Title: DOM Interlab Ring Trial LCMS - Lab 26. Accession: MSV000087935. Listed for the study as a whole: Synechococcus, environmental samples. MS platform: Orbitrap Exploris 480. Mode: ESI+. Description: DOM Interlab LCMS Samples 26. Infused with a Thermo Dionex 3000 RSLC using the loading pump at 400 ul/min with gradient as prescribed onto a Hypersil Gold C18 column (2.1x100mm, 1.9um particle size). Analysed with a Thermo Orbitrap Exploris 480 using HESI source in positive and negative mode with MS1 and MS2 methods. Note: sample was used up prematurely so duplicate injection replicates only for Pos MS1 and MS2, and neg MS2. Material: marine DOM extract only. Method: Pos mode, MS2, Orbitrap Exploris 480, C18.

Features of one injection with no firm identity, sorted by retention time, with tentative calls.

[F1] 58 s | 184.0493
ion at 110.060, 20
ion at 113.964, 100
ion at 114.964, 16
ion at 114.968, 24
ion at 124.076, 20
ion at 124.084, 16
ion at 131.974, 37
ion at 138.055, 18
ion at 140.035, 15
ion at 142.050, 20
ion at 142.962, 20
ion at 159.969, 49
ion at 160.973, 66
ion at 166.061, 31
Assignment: Small ions: 142.050 C6H8NO3+, 138.055 C7H8NO2+, 110.060 C6H8NO+. No formula scored well. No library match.

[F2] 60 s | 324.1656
ion at 74.060, 13 [C3H8NO+]
ion at 84.045, 6 [C4H6NO+]
ion at 116.071, 12 [C5H10NO2+]
ion at 118.086, 6 [C5H12NO2+]
ion at 130.086, 27 [C6H12NO2+]
ion at 146.081, 34 [C6H12NO3+]
ion at 160.097, 18 [C7H14NO3+]
ion at 202.078, 100
ion at 203.085, 25
ion at 274.129, 14 [C12H20NO6+]
ion at 288.144, 6 [C13H22NO6+]
ion at 292.139, 55 [C12H22NO7+]
ion at 306.155, 40 [C13H24NO7+]
ion at 324.165, 64 [C13H26NO8+ precursor]
Assignment: Tentative composition C13H26NO8+.

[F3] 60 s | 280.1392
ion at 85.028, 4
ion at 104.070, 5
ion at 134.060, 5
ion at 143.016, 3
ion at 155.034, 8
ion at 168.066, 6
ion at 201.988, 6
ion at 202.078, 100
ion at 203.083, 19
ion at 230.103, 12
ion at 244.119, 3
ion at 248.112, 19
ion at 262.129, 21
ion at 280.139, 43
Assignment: Tentative composition C11H22NO7+. This spectrum alone may not be enough to confirm it.

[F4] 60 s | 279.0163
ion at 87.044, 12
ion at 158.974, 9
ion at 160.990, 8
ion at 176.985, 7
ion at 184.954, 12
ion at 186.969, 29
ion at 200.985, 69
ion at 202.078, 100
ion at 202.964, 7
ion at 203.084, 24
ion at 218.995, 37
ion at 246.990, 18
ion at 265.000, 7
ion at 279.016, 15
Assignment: Mass differences fit CH4O to 246.990, C2H4O2 to 218.995. Small ions: 87.044 C4H7O2+. No formula scored well. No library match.

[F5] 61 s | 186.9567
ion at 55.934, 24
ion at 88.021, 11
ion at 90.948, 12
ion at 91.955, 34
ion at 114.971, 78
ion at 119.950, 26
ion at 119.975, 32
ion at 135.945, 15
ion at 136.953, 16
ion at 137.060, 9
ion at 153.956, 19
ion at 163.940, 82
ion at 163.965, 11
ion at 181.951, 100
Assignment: Reads as inorganic or metal-containing ion.

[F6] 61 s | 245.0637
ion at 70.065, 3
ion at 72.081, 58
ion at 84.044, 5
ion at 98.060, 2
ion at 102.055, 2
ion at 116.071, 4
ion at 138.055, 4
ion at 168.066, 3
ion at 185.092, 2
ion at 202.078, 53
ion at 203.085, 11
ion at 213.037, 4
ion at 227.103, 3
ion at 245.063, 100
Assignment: Small ions: 138.055 C7H8NO2+, 84.044 C4H6NO+, 70.065 C4H8N+. No formula scored well. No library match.

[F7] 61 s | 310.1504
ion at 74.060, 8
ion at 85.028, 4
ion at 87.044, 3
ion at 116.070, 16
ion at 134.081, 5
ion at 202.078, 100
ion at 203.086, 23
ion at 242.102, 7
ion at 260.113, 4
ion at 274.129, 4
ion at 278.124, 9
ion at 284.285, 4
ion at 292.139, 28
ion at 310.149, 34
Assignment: Tentative composition C12H24NO8+. This scan alone may not settle the call. Much of the strong signal is not assigned to this ion.

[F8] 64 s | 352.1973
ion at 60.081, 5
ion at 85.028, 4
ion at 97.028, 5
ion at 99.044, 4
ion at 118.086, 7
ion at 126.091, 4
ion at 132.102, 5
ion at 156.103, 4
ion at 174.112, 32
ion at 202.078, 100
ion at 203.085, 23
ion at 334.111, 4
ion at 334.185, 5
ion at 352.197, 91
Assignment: Small ions: 174.112 C8H16NO3+, 118.086 C5H12NO2+, 60.081 C3H10N+. No formula scored well. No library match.

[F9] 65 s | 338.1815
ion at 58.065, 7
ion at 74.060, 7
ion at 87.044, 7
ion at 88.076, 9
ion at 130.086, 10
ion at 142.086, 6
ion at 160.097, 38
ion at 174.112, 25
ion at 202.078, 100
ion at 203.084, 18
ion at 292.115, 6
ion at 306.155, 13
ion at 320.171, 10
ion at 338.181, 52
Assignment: Ion C14H28NO8+, likely [M+H]+ of C14H27NO8; structure open.

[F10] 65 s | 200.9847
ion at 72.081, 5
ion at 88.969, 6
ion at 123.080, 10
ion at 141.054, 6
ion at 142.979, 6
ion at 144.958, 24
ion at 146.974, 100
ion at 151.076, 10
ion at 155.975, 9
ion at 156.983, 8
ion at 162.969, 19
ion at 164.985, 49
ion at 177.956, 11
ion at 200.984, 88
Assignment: Reads as inorganic or metal-containing ion.

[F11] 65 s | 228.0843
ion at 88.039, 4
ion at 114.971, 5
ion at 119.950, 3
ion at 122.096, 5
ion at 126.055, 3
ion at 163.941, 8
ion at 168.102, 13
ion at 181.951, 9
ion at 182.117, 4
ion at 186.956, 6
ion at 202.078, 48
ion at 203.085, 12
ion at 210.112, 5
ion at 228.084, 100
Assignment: The ion is C8H15NNaO5+. This ion alone may not settle the call.

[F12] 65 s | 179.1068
ion at 95.086, 2 [C7H11+]
ion at 105.070, 2 [C8H9+]
ion at 119.086, 1 [C9H11+]
ion at 121.065, 2 [C8H9O+]
ion at 122.073, 1 [C8H10O+•]
ion at 133.065, 3 [C9H9O+]
ion at 133.102, 4 [C10H13+]
ion at 137.082, 5
ion at 137.096, 4 [C9H13O+]
ion at 151.076, 3 [C9H11O2+]
ion at 151.112, 2 [C10H15O+]
ion at 155.975, 5
ion at 161.096, 3 [C11H13O+]
ion at 179.107, 100 [C11H15O2+ precursor]
Assignment: The ion is C11H15O2+.

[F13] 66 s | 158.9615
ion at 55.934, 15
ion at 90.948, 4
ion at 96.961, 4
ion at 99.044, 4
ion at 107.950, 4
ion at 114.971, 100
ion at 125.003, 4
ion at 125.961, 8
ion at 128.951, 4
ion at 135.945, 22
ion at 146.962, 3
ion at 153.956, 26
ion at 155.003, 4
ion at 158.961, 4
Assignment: Reads as inorganic or metal-containing ion.

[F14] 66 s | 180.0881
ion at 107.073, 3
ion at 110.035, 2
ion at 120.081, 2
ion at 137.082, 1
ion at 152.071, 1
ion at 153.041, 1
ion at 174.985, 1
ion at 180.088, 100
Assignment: Ion C7H10N5O+, likely [M+H]+ of C7H9N5O; structure open.

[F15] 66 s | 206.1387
ion at 74.060, 14 [C3H8NO+]
ion at 84.081, 16 [C5H10N+]
ion at 88.076, 18 [C4H10NO+]
ion at 98.060, 79 [C5H8NO+]
ion at 112.076, 16 [C6H10NO+]
ion at 114.055, 14
ion at 116.071, 40 [C5H10NO2+]
ion at 142.086, 81 [C7H12NO2+]
ion at 156.066, 26
ion at 174.076, 16
ion at 174.112, 100 [C8H16NO3+]
ion at 202.078, 86
ion at 203.085, 16
ion at 206.138, 76 [C9H20NO4+ precursor]
Assignment: Ion C9H20NO4+, likely [M+H]+ of C9H19NO4; structure open.
